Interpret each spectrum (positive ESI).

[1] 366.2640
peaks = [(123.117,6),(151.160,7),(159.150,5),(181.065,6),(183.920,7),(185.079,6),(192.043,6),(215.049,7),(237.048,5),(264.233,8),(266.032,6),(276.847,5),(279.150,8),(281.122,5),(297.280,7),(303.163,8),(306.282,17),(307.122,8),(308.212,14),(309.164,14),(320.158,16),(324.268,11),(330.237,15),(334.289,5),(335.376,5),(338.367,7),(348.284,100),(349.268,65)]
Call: Tentative composition C21H36NO4+. Much of the strong signal is not assigned to this ion. Retention time: 82.4 min.

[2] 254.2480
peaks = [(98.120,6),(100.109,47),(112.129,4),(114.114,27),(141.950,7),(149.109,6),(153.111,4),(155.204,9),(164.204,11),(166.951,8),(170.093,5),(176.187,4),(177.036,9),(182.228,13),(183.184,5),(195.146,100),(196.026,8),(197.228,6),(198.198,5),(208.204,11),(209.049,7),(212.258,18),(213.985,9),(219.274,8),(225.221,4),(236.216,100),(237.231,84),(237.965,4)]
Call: Tentative composition C16H32NO+. This scan alone may not settle the call. Much of the strong signal is not assigned to this ion. Retention time: 83.1 min.

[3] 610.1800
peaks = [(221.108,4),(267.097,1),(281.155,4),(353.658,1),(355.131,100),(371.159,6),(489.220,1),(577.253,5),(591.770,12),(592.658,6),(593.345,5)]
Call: Likely siloxane background ion. This scan alone may not settle the call. Confidence 0.90. Retention time: 82.6 min.

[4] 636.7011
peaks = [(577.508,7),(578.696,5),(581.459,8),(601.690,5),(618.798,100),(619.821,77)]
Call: Tentative composition C43H90NO+. Retention time: 83.1 min.

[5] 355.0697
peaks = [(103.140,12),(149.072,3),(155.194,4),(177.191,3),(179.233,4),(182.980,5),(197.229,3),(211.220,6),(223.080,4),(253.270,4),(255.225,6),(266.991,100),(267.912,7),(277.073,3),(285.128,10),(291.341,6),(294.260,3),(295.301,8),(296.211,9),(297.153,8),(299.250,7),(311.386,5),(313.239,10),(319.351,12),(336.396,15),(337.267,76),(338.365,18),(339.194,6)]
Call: Likely siloxane background ion. This scan alone may not settle the call. Confidence 0.93. Retention time: 82.3 min.

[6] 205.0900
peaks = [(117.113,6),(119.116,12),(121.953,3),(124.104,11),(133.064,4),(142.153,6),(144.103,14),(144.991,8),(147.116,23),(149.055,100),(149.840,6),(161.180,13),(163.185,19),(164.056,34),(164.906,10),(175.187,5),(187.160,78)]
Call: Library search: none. Formula: undetermined. Retention time: 83.0 min.

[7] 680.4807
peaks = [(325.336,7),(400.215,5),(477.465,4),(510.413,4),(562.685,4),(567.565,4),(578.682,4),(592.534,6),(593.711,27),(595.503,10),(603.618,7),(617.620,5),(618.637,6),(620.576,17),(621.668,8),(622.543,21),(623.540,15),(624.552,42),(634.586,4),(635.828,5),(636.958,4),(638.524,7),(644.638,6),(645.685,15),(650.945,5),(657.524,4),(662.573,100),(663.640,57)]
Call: Tentative composition C42H67NO4P+. Another ion of the same compound would help confirm this. Much of the strong signal is not assigned to this ion. Retention time: 82.0 min.

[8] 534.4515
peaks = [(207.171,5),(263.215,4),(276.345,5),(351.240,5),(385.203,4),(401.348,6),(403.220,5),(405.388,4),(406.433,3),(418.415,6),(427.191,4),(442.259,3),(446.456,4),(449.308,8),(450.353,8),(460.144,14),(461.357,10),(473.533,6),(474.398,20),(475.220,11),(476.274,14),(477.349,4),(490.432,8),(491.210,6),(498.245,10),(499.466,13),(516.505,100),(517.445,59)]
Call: Tentative composition C33H60NO4+. Retention time: 82.1 min.

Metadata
Organism or sample type: Homo sapiens
MS platform: LTQ Orbitrap Velos
Study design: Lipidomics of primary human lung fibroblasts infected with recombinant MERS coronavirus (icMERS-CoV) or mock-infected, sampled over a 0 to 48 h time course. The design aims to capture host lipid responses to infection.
Sample: material: primary lung fibroblasts; method: lipidomics LC-MS/MS, HSST3 column, positive mode; treatment: icMERS-CoV infection; time: 0 h
Study: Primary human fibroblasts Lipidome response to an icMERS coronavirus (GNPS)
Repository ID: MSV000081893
